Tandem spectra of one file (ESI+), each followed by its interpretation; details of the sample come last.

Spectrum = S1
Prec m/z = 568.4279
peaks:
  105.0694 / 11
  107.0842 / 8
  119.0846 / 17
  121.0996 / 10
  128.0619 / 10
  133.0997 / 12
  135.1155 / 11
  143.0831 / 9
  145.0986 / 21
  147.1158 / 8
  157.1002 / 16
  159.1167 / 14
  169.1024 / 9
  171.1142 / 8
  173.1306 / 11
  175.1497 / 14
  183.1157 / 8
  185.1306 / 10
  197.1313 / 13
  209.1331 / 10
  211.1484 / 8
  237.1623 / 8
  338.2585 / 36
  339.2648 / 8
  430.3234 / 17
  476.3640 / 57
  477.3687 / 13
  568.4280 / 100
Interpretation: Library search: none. No confident formula. Small ions: 159.1167 C12H15+, 157.1002 C12H13+, 147.1158 C11H15+, 119.0846 C9H11+, 105.0694 C8H9+. It comes off at 7.8 min.

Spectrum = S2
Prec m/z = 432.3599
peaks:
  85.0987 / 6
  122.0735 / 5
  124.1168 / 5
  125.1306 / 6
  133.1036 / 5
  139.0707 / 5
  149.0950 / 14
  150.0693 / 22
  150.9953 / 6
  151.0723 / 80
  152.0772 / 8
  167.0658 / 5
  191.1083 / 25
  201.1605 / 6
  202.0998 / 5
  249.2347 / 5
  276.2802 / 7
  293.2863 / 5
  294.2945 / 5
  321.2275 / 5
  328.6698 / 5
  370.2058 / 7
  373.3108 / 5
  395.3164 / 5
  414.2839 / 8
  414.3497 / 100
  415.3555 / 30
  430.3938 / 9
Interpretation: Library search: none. No confident formula. Mass differences fit H2O to 414.3497. Small ions: 125.1306 C9H17+. It comes off at 7.2 min.

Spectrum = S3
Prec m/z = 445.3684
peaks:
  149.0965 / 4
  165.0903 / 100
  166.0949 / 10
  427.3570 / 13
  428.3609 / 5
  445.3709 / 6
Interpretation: Likely formula C29H48O3 ([M+H]+, ion C29H49O3+). Class: Prenol lipids. It comes off at 7.6 min.
Assigned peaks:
165.0903 = C10H13O2+
427.3570 = C29H47O2+ (loss of H2O)
Structure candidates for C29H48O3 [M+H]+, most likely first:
0.04 Cc1c(C)c2c(c(C)c1O)CC(=O)C(C)(CCCC(C)CCCC(C)CCCC(C)C)O2
0.03 Cc1c(C)c2c(c(C)c1O)CCC(C)(CCCC(C)CCCC(C)CCCC(C)C=O)O2 (in silico)
0.03 Cc1c(C)c2c(c(C)c1O)CCC(C)(CCCC(C)CCCC(C)CCCC1(C)CO1)O2 (in silico)
0.90 none of these

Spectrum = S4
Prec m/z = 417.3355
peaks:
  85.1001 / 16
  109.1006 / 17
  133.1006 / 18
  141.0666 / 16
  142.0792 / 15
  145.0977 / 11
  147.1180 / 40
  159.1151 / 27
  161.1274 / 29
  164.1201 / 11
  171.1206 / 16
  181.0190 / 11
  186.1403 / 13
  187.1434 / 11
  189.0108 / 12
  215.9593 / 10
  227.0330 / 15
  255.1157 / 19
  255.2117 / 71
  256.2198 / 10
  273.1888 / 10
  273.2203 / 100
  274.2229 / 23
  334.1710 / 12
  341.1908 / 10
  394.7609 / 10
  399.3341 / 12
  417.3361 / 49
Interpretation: Tentatively Tigogenin, CC1CCC2(OC1)OC1CC3C4CCC5CC(O)CCC5(C)C4CCC3(C)C1C2C or a related isomer (C27H44O3, [M+H]+). It comes off at 7.1 min.

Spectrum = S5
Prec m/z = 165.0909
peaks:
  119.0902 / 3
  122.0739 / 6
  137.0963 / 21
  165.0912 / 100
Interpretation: Best ion formula, uncertain: C10H13O2+. May be an in-source fragment. It comes off at 7.5 min.
Assigned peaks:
137.0963 = C9H13O+ (loss of CO)
165.0912 = C10H13O2+ (precursor)

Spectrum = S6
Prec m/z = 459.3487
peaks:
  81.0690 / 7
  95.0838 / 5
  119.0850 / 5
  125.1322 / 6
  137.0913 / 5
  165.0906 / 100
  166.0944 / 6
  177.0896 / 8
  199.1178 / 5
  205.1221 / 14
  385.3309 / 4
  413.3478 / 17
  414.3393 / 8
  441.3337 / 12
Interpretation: Ion formula C29H47O4+; adduct and structure open. A better scan would help confirm this. It comes off at 7.2 min.
Assigned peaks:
81.0690 = C6H9+
95.0838 = C7H11+
119.0850 = C9H11+
125.1322 = C9H17+
165.0906 = C10H13O2+
177.0896 = C11H13O2+
205.1221 = C13H17O2+
441.3337 = C29H45O3+ (loss of H2O)

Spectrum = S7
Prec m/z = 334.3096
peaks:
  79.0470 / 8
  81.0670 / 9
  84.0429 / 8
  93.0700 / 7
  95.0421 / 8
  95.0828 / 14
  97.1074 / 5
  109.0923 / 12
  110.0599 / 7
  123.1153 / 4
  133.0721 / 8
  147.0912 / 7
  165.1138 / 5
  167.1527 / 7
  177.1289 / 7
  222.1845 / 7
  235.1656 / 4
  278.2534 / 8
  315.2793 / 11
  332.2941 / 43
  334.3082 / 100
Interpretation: Best ion formula, uncertain: C22H40NO+. It comes off at 7.1 min.

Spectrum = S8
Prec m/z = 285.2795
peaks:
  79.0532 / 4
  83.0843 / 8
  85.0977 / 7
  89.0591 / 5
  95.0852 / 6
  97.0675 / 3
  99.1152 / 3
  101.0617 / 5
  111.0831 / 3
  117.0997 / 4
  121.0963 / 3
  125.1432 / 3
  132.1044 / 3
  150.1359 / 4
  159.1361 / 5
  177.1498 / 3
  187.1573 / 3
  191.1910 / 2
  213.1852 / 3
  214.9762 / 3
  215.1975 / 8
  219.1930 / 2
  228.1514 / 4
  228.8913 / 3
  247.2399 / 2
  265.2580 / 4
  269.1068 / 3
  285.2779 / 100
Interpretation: Best ion formula, uncertain: C18H37O2+. It comes off at 7.6 min.

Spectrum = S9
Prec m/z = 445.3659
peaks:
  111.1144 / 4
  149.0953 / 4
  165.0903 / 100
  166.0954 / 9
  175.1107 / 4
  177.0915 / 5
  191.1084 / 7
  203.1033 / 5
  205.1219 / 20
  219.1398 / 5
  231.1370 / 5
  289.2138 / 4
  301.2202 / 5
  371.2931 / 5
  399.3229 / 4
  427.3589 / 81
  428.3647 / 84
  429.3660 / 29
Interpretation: Likely formula C29H48O3 ([M+H]+, ion C29H49O3+). Class: Prenol lipids. It comes off at 7.5 min.
Assigned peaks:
149.0953 = C10H13O+
165.0903 = C10H13O2+
175.1107 = C12H15O+
203.1033 = C13H15O2+
205.1219 = C13H17O2+
231.1370 = C15H19O2+
289.2138 = C19H29O2+
371.2931 = C25H39O2+ (loss of C4H10O)
399.3229 = C27H43O2+ (loss of C2H6O)
Structure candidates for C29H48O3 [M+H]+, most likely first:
0.04 Cc1c(C)c2c(c(C)c1O)CC(=O)C(C)(CCCC(C)CCCC(C)CCCC(C)C)O2
0.03 Cc1c(C)c2c(c(C)c1O)CCC(C)(CCCC(C)CCCC(C)CCCC(C)C=O)O2 (in silico)
0.03 Cc1c(C)c2c(c(C)c1O)CCC(C)(CCCC(C)CCCC(C)CCCC1(C)CO1)O2 (in silico)
0.90 none of these

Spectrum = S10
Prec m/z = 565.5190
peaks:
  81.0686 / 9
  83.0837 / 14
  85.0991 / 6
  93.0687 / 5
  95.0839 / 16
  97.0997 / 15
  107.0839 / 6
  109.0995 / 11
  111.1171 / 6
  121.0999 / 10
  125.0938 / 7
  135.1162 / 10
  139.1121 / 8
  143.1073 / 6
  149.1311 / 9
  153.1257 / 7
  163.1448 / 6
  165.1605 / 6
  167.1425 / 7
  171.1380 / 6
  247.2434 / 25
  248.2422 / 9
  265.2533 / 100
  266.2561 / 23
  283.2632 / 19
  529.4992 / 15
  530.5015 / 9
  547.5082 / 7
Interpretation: Ion formula C36H69O4+; adduct and structure open. It comes off at 7.0 min.

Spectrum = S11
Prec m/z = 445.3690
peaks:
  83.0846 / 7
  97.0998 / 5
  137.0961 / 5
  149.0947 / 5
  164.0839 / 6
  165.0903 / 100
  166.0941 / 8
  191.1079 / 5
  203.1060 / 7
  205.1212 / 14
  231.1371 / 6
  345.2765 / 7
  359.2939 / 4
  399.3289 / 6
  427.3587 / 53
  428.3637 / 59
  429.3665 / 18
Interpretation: Likely formula C29H48O3 ([M+H]+, ion C29H49O3+). Class: Prenol lipids. It comes off at 7.5 min.
Assigned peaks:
83.0846 = C6H11+
97.0998 = C7H13+
137.0961 = C9H13O+
149.0947 = C10H13O+
165.0903 = C10H13O2+
203.1060 = C13H15O2+
205.1212 = C13H17O2+
231.1371 = C15H19O2+
345.2765 = C23H37O2+
359.2939 = C24H39O2+ (loss of C5H10O)
Structure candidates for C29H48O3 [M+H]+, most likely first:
0.04 Cc1c(C)c2c(c(C)c1O)CC(=O)C(C)(CCCC(C)CCCC(C)CCCC(C)C)O2
0.03 Cc1c(C)c2c(c(C)c1O)CCC(C)(CCCC(C)CCCC(C)CCCC(C)C=O)O2 (in silico)
0.03 Cc1c(C)c2c(c(C)c1O)CCC(C)(CCCC(C)CCCC(C)CCCC1(C)CO1)O2 (in silico)
0.90 none of these

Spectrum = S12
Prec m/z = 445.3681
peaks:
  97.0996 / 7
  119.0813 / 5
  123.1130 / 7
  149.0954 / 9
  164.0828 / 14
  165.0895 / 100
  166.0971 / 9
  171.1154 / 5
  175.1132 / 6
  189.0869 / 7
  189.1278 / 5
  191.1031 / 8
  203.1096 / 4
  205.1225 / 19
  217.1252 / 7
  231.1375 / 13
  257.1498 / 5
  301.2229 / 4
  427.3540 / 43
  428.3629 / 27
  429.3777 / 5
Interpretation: Likely formula C29H48O3 ([M+H]+, ion C29H49O3+). Class: Prenol lipids. It comes off at 7.5 min.
Assigned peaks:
97.0996 = C7H13+
149.0954 = C10H13O+
165.0895 = C10H13O2+
171.1154 = C13H15+
205.1225 = C13H17O2+
231.1375 = C15H19O2+
427.3540 = C29H47O2+ (loss of H2O)
Structure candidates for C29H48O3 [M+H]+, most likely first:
0.04 Cc1c(C)c2c(c(C)c1O)CC(=O)C(C)(CCCC(C)CCCC(C)CCCC(C)C)O2
0.03 Cc1c(C)c2c(c(C)c1O)CCC(C)(CCCC(C)CCCC(C)CCCC(C)C=O)O2 (in silico)
0.03 Cc1c(C)c2c(c(C)c1O)CCC(C)(CCCC(C)CCCC(C)CCCC1(C)CO1)O2 (in silico)
0.90 none of these

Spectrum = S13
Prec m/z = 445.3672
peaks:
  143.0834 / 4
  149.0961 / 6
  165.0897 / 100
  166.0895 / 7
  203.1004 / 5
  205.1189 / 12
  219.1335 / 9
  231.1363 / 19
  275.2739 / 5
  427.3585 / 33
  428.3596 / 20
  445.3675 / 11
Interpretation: Likely formula C29H48O3 ([M+H]+, ion C29H49O3+). A better scan would help confirm this. It comes off at 7.6 min.
Assigned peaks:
143.0834 = C11H11+
149.0961 = C10H13O+
165.0897 = C10H13O2+
231.1363 = C15H19O2+
445.3675 = C29H49O3+ (precursor)

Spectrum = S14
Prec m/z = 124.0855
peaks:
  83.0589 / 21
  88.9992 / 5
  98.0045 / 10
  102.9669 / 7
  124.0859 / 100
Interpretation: Ion formula C6H10N3+; adduct and structure open. A better scan would help confirm this. It comes off at 7.5 min.

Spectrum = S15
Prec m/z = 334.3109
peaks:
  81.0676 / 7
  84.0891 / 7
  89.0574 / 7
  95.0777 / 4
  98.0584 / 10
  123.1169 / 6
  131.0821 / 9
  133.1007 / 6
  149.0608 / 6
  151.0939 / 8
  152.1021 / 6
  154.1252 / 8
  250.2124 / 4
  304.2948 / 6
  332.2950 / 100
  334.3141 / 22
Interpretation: Best ion formula, uncertain: C22H40NO+. A better scan would help confirm this. It comes off at 7.1 min.

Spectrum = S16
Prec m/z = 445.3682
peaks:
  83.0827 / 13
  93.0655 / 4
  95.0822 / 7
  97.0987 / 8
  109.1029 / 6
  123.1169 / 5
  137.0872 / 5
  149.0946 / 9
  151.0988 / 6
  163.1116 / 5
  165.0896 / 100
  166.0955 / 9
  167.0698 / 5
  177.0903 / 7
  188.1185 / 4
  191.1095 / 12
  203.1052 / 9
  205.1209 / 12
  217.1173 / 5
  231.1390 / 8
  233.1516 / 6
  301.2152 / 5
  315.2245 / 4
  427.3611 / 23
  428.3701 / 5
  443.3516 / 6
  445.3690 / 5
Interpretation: Likely formula C29H48O3 ([M+H]+, ion C29H49O3+). A better scan would help confirm this. It comes off at 7.6 min.
Assigned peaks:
123.1169 = C9H15+
149.0946 = C10H13O+
163.1116 = C11H15O+
165.0896 = C10H13O2+
167.0698 = C9H11O3+
177.0903 = C11H13O2+
203.1052 = C13H15O2+
205.1209 = C13H17O2+
233.1516 = C15H21O2+
301.2152 = C20H29O2+
445.3690 = C29H49O3+ (precursor)

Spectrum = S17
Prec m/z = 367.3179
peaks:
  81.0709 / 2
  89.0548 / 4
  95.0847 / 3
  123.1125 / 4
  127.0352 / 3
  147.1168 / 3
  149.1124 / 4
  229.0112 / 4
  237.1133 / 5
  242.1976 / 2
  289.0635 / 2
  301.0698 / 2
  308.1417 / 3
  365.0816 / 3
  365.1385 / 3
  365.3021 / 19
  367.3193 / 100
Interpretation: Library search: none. No confident formula. Small ions: 147.1168 C11H15+, 95.0847 C7H11+. It comes off at 7.6 min.

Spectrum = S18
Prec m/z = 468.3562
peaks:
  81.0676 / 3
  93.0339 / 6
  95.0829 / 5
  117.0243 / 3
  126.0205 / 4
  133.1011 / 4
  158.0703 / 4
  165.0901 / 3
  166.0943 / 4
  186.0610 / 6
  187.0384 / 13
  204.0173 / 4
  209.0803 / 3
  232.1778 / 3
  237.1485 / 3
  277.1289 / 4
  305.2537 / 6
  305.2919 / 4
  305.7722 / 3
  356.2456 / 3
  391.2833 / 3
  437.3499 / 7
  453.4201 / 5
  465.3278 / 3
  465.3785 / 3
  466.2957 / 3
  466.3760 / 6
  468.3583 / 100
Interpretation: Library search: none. No confident formula. Small ions: 133.1011 C10H13+, 93.0339 C6H5O+. It comes off at 7.6 min.

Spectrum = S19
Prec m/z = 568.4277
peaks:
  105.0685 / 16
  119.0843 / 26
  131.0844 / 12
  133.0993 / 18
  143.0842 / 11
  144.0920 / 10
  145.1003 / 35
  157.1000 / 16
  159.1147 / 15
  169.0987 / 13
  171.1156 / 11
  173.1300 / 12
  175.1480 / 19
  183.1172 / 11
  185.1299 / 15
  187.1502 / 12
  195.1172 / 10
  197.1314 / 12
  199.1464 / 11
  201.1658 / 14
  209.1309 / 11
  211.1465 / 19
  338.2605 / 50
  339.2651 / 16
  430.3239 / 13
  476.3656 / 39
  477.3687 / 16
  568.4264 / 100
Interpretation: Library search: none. No confident formula. Small ions: 171.1156 C13H15+, 157.1000 C12H13+, 145.1003 C11H13+, 131.0844 C10H11+. It comes off at 7.8 min.

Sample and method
Organism or sample type: Homo sapiens
Acquired on: maXis
Sample: method: reverse phase C18, ESI positive, maXis II; clinical group: healthy; material: feces; extract: methanol-water (1:1)
Project: twin study
Keywords: fecal, NAFLD, twins
